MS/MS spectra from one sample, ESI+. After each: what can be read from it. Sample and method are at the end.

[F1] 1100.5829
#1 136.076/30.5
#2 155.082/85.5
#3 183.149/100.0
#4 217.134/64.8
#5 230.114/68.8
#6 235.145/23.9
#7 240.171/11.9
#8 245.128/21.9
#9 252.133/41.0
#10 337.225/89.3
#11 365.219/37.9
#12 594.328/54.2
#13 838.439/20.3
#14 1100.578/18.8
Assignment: [M+H]+ of C55H77N11O13; a weak lead is CCC(C)C(NC(=O)C1CCCN1C(=O)CNC(=O)C1CCCN1C(=O)C(Cc1ccccc1)NC(=O)C1CCCN1C(=O)C(Cc1ccc(O)cc1)NC(=O)C(N)C(C)C)C(=O)N1CCCC1C(=O)NC(CC(N)=O)C(=O)O or something close to it. Likely class: Carboxylic acids and derivatives. (p = 0.51). Retention 2.9 min.
Ranked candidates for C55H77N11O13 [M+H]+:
  0.20 CCC(C)C(NC(=O)C1CCCN1C(=O)CNC(=O)C1CCCN1C(=O)C(Cc1ccccc1)NC(=O)C1CCCN1C(=O)C(Cc1ccc(O)cc1)NC(=O)C(N)C(C)C)C(=O)N1CCCC1C(=O)NC(CC(N)=O)C(=O)O
  0.80 not listed
Peak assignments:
  1100.578 precursor
  337.225 C17H29N4O3+
  252.133 C12H18N3O3+
  245.128 C14H17N2O2+
  240.171 C12H22N3O2+
  235.145 C13H19N2O2+
  217.134 C13H17N2O+
  183.149 C10H19N2O+
  155.082 C7H11N2O2+
  136.076 C8H10NO+

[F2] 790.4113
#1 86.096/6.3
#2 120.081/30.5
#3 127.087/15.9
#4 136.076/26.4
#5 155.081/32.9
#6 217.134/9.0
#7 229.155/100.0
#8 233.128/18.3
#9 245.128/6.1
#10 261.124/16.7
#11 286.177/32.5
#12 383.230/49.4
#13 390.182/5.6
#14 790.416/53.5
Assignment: Likely CCC(C)C(NC(=O)C1CCCN1C(=O)CNC(=O)C1CCCN1C(=O)C(Cc1ccccc1)NC(=O)C1CCCN1C(=O)C(N)Cc1ccc(O)cc1)C(=O)O or a close isomer (C41H55N7O9, [M+H]+). (p = 0.76). Retention 3.0 min.
Ranked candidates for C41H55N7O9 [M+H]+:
  0.76 CCC(C)C(NC(=O)C1CCCN1C(=O)CNC(=O)C1CCCN1C(=O)C(Cc1ccccc1)NC(=O)C1CCCN1C(=O)C(N)Cc1ccc(O)cc1)C(=O)O
  0.24 not listed
Peak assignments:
  790.416 precursor
  390.182 C23H24N3O3+
  261.124 C14H17N2O3+
  245.128 C14H17N2O2+
  233.128 C13H17N2O2+
  229.155 C11H21N2O3+
  217.134 C13H17N2O+
  155.081 C7H11N2O2+
  136.076 C8H10NO+
  127.087 C6H11N2O+
  120.081 C8H10N+
  86.096 C5H12N+

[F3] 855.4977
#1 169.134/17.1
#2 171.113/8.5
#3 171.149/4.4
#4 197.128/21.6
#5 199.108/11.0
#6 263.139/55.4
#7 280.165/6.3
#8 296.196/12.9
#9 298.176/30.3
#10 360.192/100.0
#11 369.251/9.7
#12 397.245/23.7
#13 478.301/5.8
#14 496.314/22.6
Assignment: [M+H]+ of C43H66N8O10; a weak lead is CC(C)C(NC(=O)C(NC(=O)C1CCCN1C(=O)C(N)C(C)O)C(C)C)C(=O)NC(C(=O)N1CCCC1C(=O)N1CCCC1C(=O)NC(Cc1ccccc1)C(=O)O)C(C)C or something close to it. Likely class: Polypeptides. (p = 0.64). Retention 3.0 min.
Ranked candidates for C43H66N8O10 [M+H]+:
  0.64 CC(C)C(NC(=O)C(NC(=O)C1CCCN1C(=O)C(N)C(C)O)C(C)C)C(=O)NC(C(=O)N1CCCC1C(=O)N1CCCC1C(=O)NC(Cc1ccccc1)C(=O)O)C(C)C
  0.36 not listed
Peak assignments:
  298.176 C14H24N3O4+
  263.139 C14H19N2O3+
  199.108 C9H15N2O3+
  197.128 C10H17N2O2+
  171.149 C9H19N2O+
  171.113 C8H15N2O2+
  169.134 C9H17N2O+

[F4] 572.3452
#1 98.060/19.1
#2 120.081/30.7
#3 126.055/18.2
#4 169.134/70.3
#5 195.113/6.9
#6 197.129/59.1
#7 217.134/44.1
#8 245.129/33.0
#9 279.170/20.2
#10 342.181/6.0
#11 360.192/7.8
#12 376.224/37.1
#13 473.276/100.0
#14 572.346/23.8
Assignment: [M+H]+ of C30H45N5O6; a weak lead is CC(C)CC(NC(=O)C(Cc1ccccc1)NC(=O)C1CCCN1C(=O)C1CCCN1C(=O)C(N)C(C)C)C(=O)O or something close to it. Likely class: Polypeptides. (p = 0.57). Retention 3.0 min.
Ranked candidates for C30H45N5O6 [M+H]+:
  0.57 CC(C)CC(NC(=O)C(Cc1ccccc1)NC(=O)C1CCCN1C(=O)C1CCCN1C(=O)C(N)C(C)C)C(=O)O
  0.05 CCC(C)C(NC(=O)C(Cc1ccccc1)NC(=O)C1CCCN1C(=O)C1CCCN1C(=O)C(N)C(C)C)C(=O)O (in silico)
  0.38 not listed
Peak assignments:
  572.346 precursor
  473.276 C25H37N4O5+ loss of C5H9NO
  376.224 C20H30N3O4+
  360.192 C19H26N3O4+
  342.181 C19H24N3O3+
  279.170 C15H23N2O3+
  245.129 C14H17N2O2+
  217.134 C13H17N2O+
  197.129 C10H17N2O2+
  195.113 C10H15N2O2+
  169.134 C9H17N2O+
  126.055 C6H8NO2+
  120.081 C8H10N+
  98.060 C5H8NO+

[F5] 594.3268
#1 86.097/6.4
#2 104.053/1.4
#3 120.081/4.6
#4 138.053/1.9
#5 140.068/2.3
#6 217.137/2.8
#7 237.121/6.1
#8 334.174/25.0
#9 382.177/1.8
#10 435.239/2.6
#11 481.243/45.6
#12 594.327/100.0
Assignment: [M+Na]+ of C30H45N5O6; a weak lead is CC(C)CC(NC(=O)C(Cc1ccccc1)NC(=O)C1CCCN1C(=O)C1CCCN1C(=O)C(N)C(C)C)C(=O)O or something close to it. Likely class: Polypeptides. (p = 0.52). Retention 3.0 min.
Ranked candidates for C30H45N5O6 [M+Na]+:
  0.37 CC(C)CC(NC(=O)C(Cc1ccccc1)NC(=O)C1CCCN1C(=O)C1CCCN1C(=O)C(N)C(C)C)C(=O)O
  0.07 CCC(C)C(NC(=O)C(Cc1ccccc1)NC(=O)C1CCCN1C(=O)C1CCCN1C(=O)C(N)C(C)C)C(=O)O (in silico)
  0.56 not listed
Peak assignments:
  594.327 precursor
  382.177 C21H24N3O4+
  237.121 C10H18N2NaO3+
  140.068 C5H11NNaO2+
  138.053 C5H9NNaO2+
  120.081 C8H10N+
  86.097 C5H12N+

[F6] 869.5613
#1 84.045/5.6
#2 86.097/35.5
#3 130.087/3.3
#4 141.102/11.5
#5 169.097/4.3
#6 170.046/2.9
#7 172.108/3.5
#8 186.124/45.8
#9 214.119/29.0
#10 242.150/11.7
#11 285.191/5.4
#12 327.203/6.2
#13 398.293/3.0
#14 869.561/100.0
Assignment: Low-mass fragments fit 130.087 C6H12NO2+, 86.097 C5H12N+, 84.045 C4H6NO+. Possible markers: 86.097 (leucine or isoleucine immonium). Retention 3.0 min.

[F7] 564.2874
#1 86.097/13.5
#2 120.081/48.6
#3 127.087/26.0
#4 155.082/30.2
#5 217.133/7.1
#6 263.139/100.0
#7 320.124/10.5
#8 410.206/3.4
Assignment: Low-mass fragments fit 155.082 C7H11N2O2+, 120.081 C8H10N+, 86.097 C5H12N+. Possible markers: 120.081 (phenylalanine immonium). Retention 3.1 min.

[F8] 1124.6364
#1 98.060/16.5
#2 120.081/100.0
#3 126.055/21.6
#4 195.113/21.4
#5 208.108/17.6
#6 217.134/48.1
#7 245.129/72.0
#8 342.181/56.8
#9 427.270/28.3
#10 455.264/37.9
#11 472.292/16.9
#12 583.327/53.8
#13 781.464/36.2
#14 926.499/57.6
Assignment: Low-mass fragments fit 120.081 C8H10N+, 98.060 C5H8NO+. Possible markers: 120.081 (phenylalanine immonium). Retention 3.1 min.

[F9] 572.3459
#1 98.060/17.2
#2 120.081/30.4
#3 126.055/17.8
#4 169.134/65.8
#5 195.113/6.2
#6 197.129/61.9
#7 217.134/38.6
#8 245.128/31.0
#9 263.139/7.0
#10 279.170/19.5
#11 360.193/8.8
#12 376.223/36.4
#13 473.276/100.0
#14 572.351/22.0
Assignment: [M+H]+ of C30H45N5O6; a weak lead is CC(C)CC(NC(=O)C(Cc1ccccc1)NC(=O)C1CCCN1C(=O)C1CCCN1C(=O)C(N)C(C)C)C(=O)O or something close to it. Likely class: Polypeptides. (p = 0.57). Retention 3.1 min.
Ranked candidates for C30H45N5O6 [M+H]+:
  0.57 CC(C)CC(NC(=O)C(Cc1ccccc1)NC(=O)C1CCCN1C(=O)C1CCCN1C(=O)C(N)C(C)C)C(=O)O
  0.05 CCC(C)C(NC(=O)C(Cc1ccccc1)NC(=O)C1CCCN1C(=O)C1CCCN1C(=O)C(N)C(C)C)C(=O)O (in silico)
  0.38 not listed
Peak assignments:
  572.351 precursor
  473.276 C25H37N4O5+ loss of C5H9NO
  376.223 C20H30N3O4+
  360.193 C19H26N3O4+
  279.170 C15H23N2O3+
  263.139 C14H19N2O3+
  245.128 C14H17N2O2+
  217.134 C13H17N2O+
  197.129 C10H17N2O2+
  195.113 C10H15N2O2+
  169.134 C9H17N2O+
  126.055 C6H8NO2+
  120.081 C8H10N+
  98.060 C5H8NO+

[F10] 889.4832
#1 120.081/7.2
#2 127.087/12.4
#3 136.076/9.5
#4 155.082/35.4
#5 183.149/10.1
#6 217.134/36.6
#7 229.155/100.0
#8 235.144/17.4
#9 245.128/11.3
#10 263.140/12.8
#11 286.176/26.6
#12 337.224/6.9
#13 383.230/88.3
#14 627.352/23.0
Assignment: [M+H]+ of C46H64N8O10; a weak lead is CCC(C)C(NC(=O)C1CCCN1C(=O)CNC(=O)C1CCCN1C(=O)C(Cc1ccccc1)NC(=O)C1CCCN1C(=O)C(Cc1ccc(O)cc1)NC(=O)C(N)C(C)C)C(=O)O or something close to it. Likely class: Carboxylic acids and derivatives. (p = 0.51). Retention 3.1 min.
Ranked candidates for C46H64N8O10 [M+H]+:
  0.37 CCC(C)C(NC(=O)C1CCCN1C(=O)CNC(=O)C1CCCN1C(=O)C(Cc1ccccc1)NC(=O)C1CCCN1C(=O)C(Cc1ccc(O)cc1)NC(=O)C(N)C(C)C)C(=O)O
  0.03 CCC(C)C(NC(=O)C1CCCN1C(=O)CNC(=O)C1CCCN1C(=O)C(Cc1ccccc1)NC(=O)C1CCCN1C(=O)C(NC(=O)C(N)Cc1ccc(O)cc1)C(C)C)C(=O)O (in silico)
  0.60 not listed
Peak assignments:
  263.140 C14H19N2O3+
  245.128 C14H17N2O2+
  235.144 C13H19N2O2+
  229.155 C11H21N2O3+
  217.134 C13H17N2O+
  183.149 C10H19N2O+
  155.082 C7H11N2O2+
  136.076 C8H10NO+
  127.087 C6H11N2O+
  120.081 C8H10N+

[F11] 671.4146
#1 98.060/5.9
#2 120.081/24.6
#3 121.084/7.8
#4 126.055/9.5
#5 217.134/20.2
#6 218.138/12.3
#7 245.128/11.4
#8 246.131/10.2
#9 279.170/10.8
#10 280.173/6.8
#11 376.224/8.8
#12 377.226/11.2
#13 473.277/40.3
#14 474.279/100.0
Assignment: [M+H]+ of C35H54N6O7; a weak lead is CC(C)CC(NC(=O)C(Cc1ccccc1)NC(=O)C1CCCN1C(=O)C1CCCN1C(=O)C(NC(=O)C(N)C(C)C)C(C)C)C(=O)O or something close to it. Likely class: Polypeptides. (p = 0.56). Retention 3.2 min.
Ranked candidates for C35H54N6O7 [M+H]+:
  0.56 CC(C)CC(NC(=O)C(Cc1ccccc1)NC(=O)C1CCCN1C(=O)C1CCCN1C(=O)C(NC(=O)C(N)C(C)C)C(C)C)C(=O)O
  0.05 CCC(C)C(NC(=O)C(Cc1ccccc1)NC(=O)C1CCCN1C(=O)C1CCCN1C(=O)C(NC(=O)C(N)C(C)C)C(C)C)C(=O)O (in silico)
  0.39 not listed
Peak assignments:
  473.277 C25H37N4O5+
  376.224 C20H30N3O4+
  279.170 C15H23N2O3+
  245.128 C14H17N2O2+
  217.134 C13H17N2O+
  126.055 C6H8NO2+
  120.081 C8H10N+
  98.060 C5H8NO+

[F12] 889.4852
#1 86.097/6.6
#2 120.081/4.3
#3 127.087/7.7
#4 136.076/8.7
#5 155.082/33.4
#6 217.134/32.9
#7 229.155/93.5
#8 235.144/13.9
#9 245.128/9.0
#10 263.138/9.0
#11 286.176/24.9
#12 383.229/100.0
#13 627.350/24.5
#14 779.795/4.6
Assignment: [M+H]+ of C46H64N8O10; a weak lead is CCC(C)C(NC(=O)C1CCCN1C(=O)CNC(=O)C1CCCN1C(=O)C(Cc1ccccc1)NC(=O)C1CCCN1C(=O)C(Cc1ccc(O)cc1)NC(=O)C(N)C(C)C)C(=O)O or something close to it. Likely class: Carboxylic acids and derivatives. (p = 0.51). Retention 3.2 min.
Ranked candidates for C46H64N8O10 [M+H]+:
  0.37 CCC(C)C(NC(=O)C1CCCN1C(=O)CNC(=O)C1CCCN1C(=O)C(Cc1ccccc1)NC(=O)C1CCCN1C(=O)C(Cc1ccc(O)cc1)NC(=O)C(N)C(C)C)C(=O)O
  0.03 CCC(C)C(NC(=O)C1CCCN1C(=O)CNC(=O)C1CCCN1C(=O)C(Cc1ccccc1)NC(=O)C1CCCN1C(=O)C(NC(=O)C(N)Cc1ccc(O)cc1)C(C)C)C(=O)O (in silico)
  0.60 not listed
Peak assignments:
  263.138 C14H19N2O3+
  245.128 C14H17N2O2+
  235.144 C13H19N2O2+
  229.155 C11H21N2O3+
  217.134 C13H17N2O+
  155.082 C7H11N2O2+
  136.076 C8H10NO+
  127.087 C6H11N2O+
  120.081 C8H10N+
  86.097 C5H12N+

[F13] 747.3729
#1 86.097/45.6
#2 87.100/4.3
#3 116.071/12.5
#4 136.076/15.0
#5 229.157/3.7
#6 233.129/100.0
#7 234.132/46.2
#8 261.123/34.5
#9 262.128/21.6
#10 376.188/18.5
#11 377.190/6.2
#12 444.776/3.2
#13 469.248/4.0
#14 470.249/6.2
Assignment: Likely formula C39H50N6O9 ([M+H]+, ion C39H51N6O9+). (p = 0.83). Retention 3.3 min.
Peak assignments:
  470.249 C22H36N3O8+
  469.248 C30H33N2O3+
  262.128 C11H20NO6+
  261.123 C14H17N2O3+
  233.129 C13H17N2O2+
  136.076 C8H10NO+
  116.071 C5H10NO2+
  86.097 C5H12N+

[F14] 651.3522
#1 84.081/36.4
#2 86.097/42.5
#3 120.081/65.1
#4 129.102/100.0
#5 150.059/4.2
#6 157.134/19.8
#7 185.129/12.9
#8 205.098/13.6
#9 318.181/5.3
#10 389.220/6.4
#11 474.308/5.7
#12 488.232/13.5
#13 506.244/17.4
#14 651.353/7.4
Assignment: Ion formula probably C34H47N6O7+. This scan alone may not settle the call. (p = 0.64). Retention 3.3 min.
Peak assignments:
  651.353 precursor
  506.244 C32H32N3O3+
  474.308 C25H40N5O4+
  318.181 C17H24N3O3+
  205.098 C11H13N2O2+
  185.129 C9H17N2O2+
  157.134 C8H17N2O+
  129.102 C6H13N2O+
  120.081 C8H10N+
  86.097 C5H12N+
  84.081 C5H10N+

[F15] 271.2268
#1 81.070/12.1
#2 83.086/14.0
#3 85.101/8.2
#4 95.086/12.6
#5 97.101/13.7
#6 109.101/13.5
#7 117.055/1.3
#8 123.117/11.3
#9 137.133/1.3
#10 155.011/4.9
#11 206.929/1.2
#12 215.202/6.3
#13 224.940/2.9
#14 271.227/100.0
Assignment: Tentatively the lipid MG 13:0 (C16H32O4, [M+H-H2O]+). (p = 0.55). Retention 4.5 min.
Peak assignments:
  271.227 precursor
  215.202 C13H27O2+ loss of C3H4O
  137.133 C10H17+
  123.117 C9H15+
  117.055 C5H9O3+
  109.101 C8H13+
  97.101 C7H13+
  95.086 C7H11+
  85.101 C6H13+
  83.086 C6H11+
  81.070 C6H9+

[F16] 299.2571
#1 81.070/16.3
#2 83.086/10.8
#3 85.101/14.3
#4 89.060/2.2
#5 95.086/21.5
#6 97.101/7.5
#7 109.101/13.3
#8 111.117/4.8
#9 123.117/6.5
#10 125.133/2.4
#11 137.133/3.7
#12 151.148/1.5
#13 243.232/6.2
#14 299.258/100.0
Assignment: Tentatively the lipid MG 15:0 (C18H36O4, [M+H-H2O]+). (p = 0.63). Retention 4.5 min.
Peak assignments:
  299.258 precursor
  243.232 C15H31O2+ loss of C3H4O
  151.148 C11H19+
  137.133 C10H17+
  125.133 C9H17+
  123.117 C9H15+
  111.117 C8H15+
  109.101 C8H13+
  97.101 C7H13+
  95.086 C7H11+
  85.101 C6H13+
  83.086 C6H11+
  81.070 C6H9+

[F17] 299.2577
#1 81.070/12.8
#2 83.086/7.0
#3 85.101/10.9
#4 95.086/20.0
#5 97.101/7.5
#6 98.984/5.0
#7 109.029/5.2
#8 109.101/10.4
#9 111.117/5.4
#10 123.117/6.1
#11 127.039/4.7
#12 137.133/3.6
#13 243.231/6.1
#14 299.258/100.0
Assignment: Tentatively the lipid MG 15:0 (C18H36O4, [M+H-H2O]+). (p = 0.61). Retention 4.6 min.
Peak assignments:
  299.258 precursor
  243.231 C15H31O2+ loss of C3H4O
  137.133 C10H17+
  123.117 C9H15+
  111.117 C8H15+
  109.101 C8H13+
  97.101 C7H13+
  95.086 C7H11+
  85.101 C6H13+
  83.086 C6H11+
  81.070 C6H9+

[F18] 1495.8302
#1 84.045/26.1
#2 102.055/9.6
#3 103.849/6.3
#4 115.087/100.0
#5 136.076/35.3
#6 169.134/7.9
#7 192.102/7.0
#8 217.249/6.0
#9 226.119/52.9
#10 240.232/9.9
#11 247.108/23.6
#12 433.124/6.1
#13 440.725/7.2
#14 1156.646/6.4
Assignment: Low-mass fragments fit 169.134 C9H17N2O+, 136.076 C8H10NO+, 115.087 C5H11N2O+, 102.055 C4H8NO2+, 84.045 C4H6NO+. Possible markers: 136.076 (tyrosine immonium), 84.045 (glutamate or glutamine fragment). Retention 4.6 min.

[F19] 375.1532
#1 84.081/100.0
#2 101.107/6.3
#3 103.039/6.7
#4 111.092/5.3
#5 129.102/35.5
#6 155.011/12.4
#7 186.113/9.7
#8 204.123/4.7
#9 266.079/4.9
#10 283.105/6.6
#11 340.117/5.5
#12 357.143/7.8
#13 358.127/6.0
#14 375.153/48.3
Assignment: Candidate ion formulas, none certain: C17H24N2NaO6+ 0.56. Top candidate: [M+Na]+ of C17H24N2O6. If C17H24N2NaO6+: assigned ions: 358.127 C17H21NNaO6+, 357.143 C17H22N2NaO5+, 283.105 C14H16N2NaO3+, 204.123 C9H18NO4+, 186.113 C9H16NO3+, 129.102 C6H13N2O+, 111.092 C6H11N2+, 103.039 C4H7O3+, 101.107 C5H13N2+, 84.081 C5H10N+. Retention 4.6 min.

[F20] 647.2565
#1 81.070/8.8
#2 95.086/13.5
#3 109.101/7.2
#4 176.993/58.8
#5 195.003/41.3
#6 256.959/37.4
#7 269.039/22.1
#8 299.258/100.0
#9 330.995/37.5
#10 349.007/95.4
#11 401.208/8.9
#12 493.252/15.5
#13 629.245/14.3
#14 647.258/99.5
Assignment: Likely formula C24H50O14P2 ([M+Na]+, ion C24H50NaO14P2+). (p = 0.78). Retention 4.7 min.
Ranked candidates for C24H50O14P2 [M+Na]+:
  0.07 CCC(C)CCCCCCCCCCC(=O)OCC(O)COP(=O)(O)OCC(O)COP(=O)(O)OCC(O)CO (in silico)
  0.03 CCCCCCCCCCCCCCC(=O)OCC(O)COP(=O)(O)OCC(O)COP(=O)(O)OCC(O)CO (in silico)
  0.90 not listed
Peak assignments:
  647.258 precursor
  629.245 C24H48NaO13P2+ loss of H2O
  493.252 C21H43NaO9P+
  401.208 C18H35NaO6P+
  299.258 C18H35O3+
  256.959 C3H8NaO8P2+
  195.003 C3H9NaO6P+
  176.993 C3H7NaO5P+
  109.101 C8H13+
  95.086 C7H11+
  81.070 C6H9+

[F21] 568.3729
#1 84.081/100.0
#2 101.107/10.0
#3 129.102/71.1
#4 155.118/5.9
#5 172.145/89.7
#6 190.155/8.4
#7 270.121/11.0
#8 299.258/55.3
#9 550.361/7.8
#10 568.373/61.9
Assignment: Low-mass fragments fit 155.118 C8H15N2O+, 101.107 C5H13N2+, 84.081 C5H10N+. Possible markers: 84.081 (lysine or pipecolate immonium). Candidate ion formulas, none certain: C28H50N5O7+ 0.28. Retention 4.7 min.

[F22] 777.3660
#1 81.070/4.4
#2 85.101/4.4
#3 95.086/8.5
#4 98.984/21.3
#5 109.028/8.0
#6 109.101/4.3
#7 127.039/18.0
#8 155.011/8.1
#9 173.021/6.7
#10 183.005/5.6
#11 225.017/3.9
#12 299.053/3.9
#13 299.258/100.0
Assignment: Low-mass fragments fit 127.039 C6H7O3+, 95.086 C7H11+. Retention 4.7 min.

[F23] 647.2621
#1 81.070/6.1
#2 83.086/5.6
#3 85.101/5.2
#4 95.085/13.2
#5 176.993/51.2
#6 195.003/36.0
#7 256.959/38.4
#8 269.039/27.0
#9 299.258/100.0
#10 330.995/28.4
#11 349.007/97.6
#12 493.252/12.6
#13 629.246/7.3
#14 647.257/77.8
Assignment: Likely formula C24H50O14P2 ([M+Na]+, ion C24H50NaO14P2+). (p = 0.78). Retention 4.7 min.
Ranked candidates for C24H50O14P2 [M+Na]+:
  0.14 CCC(C)CCCCCCCCCCC(=O)OCC(O)COP(=O)(O)OCC(O)COP(=O)(O)OCC(O)CO (in silico)
  0.04 CCCCCCCCCCCCCCC(=O)OCC(O)COP(=O)(O)OCC(O)COP(=O)(O)OCC(O)CO (in silico)
  0.82 not listed
Peak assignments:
  647.257 precursor
  629.246 C24H48NaO13P2+ loss of H2O
  299.258 C18H35O3+
  256.959 C3H8NaO8P2+
  195.003 C3H9NaO6P+
  176.993 C3H7NaO5P+
  95.085 C7H11+
  85.101 C6H13+
  83.086 C6H11+
  81.070 C6H9+

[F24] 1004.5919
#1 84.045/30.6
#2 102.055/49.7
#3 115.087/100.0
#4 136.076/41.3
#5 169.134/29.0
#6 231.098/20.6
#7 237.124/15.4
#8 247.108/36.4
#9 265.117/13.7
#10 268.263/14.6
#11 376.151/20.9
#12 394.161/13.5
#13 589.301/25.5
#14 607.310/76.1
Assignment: Low-mass fragments fit 136.076 C8H10NO+, 115.087 C5H11N2O+, 102.055 C4H8NO2+, 84.045 C4H6NO+. Possible markers: 136.076 (tyrosine immonium), 84.045 (glutamate or glutamine fragment). Retention 4.8 min.

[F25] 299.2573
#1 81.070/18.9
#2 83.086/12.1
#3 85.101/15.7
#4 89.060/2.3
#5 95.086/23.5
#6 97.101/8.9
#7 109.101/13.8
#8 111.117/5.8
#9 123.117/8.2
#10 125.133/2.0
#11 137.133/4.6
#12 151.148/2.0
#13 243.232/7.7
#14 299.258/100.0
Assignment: Tentatively the lipid MG 15:0 (C18H36O4, [M+H-H2O]+). (p = 0.63). Retention 4.8 min.
Peak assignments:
  299.258 precursor
  243.232 C15H31O2+ loss of C3H4O
  151.148 C11H19+
  137.133 C10H17+
  125.133 C9H17+
  123.117 C9H15+
  111.117 C8H15+
  109.101 C8H13+
  97.101 C7H13+
  95.086 C7H11+
  85.101 C6H13+
  83.086 C6H11+
  81.070 C6H9+

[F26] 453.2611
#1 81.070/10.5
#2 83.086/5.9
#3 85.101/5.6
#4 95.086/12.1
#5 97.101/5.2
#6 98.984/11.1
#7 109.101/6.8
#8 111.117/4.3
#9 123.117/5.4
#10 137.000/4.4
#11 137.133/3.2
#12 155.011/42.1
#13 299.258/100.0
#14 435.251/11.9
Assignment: Ion formula probably C21H42O8P+. Likely class: Glycerophospholipids. (p = 0.70). Retention 4.9 min.
Peak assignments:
  435.251 C21H40O7P+ loss of H2O
  299.258 C18H35O3+
  155.011 C3H8O5P+
  137.000 C3H6O4P+
  123.117 C9H15+
  111.117 C8H15+
  109.101 C8H13+
  98.984 H4O4P+
  97.101 C7H13+
  95.086 C7H11+
  85.101 C6H13+
  83.086 C6H11+
  81.070 C6H9+

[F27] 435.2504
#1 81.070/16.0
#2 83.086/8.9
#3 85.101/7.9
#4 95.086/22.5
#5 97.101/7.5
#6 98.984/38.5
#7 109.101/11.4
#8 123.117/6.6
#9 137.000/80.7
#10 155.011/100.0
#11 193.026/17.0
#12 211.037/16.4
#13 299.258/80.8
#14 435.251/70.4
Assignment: Tentatively the lipid LPG 15:0 (C21H43O9P, [M+H-2H2O]+). (p = 0.62). Retention 4.9 min.
Peak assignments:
  435.251 precursor
  299.258 C18H35O3+
  211.037 C6H12O6P+
  193.026 C6H10O5P+
  155.011 C3H8O5P+
  137.000 C3H6O4P+
  123.117 C9H15+
  109.101 C8H13+
  98.984 H4O4P+
  97.101 C7H13+
  95.086 C7H11+
  85.101 C6H13+
  83.086 C6H11+
  81.070 C6H9+

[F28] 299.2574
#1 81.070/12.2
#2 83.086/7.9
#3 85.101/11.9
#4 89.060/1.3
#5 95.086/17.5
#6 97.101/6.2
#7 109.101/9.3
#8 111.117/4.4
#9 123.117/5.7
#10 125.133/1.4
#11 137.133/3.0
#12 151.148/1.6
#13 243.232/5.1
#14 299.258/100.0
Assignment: Tentatively the lipid MG 15:0 (C18H36O4, [M+H-H2O]+). (p = 0.63). Retention 4.9 min.
Peak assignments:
  299.258 precursor
  243.232 C15H31O2+ loss of C3H4O
  151.148 C11H19+
  137.133 C10H17+
  125.133 C9H17+
  123.117 C9H15+
  111.117 C8H15+
  109.101 C8H13+
  97.101 C7H13+
  95.086 C7H11+
  85.101 C6H13+
  83.086 C6H11+
  81.070 C6H9+

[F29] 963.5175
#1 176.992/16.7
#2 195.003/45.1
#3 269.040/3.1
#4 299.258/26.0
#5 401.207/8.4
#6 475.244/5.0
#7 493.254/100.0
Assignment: Ion formula probably C42H86NaO18P2+. Likely class: Glycerophospholipids. (p = 0.86). Retention 5.0 min.
Peak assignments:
  299.258 C18H35O3+
  195.003 C3H9NaO6P+
  176.992 C3H7NaO5P+

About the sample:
Sample origin: Bacillus subtilis
Acquired on: Q-Exactive
Study design: LC-MS/MS data from Bacillus subtilis cultures used as test data for an MZmine and GNPS tutorial. The design compares a wild type with a surfactin (srf) knockout and a post-interaction sample.
Genotype: surfactin (srf) knockout
Data set: SystemWide MS course MZmine-GNPS tutorial Test Data
